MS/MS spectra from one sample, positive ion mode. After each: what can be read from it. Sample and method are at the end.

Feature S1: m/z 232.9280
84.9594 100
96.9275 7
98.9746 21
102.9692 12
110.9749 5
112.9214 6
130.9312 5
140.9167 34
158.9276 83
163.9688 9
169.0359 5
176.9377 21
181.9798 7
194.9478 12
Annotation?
Likely inorganic or metal-containing ion. Confidence 0.80. Elutes at 0.2 min.

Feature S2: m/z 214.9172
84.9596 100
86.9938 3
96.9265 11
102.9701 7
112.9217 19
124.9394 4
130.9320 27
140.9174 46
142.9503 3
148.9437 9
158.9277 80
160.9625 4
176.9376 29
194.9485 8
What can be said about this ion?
Likely inorganic or metal-containing ion. Confidence 0.80. Elutes at 0.2 min.

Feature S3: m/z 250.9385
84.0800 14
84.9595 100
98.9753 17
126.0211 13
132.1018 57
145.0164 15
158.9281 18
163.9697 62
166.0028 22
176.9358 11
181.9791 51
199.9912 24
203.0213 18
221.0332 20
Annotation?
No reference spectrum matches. Formula: undetermined. Elutes at 0.2 min.

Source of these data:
Species: Acinonyx jubatus
Mass spectrometer: maXis
Sample metadata: material: feces; method: C18 positive ESI maXis; treatment: original diet (Special Beef); health: healthy
Dataset: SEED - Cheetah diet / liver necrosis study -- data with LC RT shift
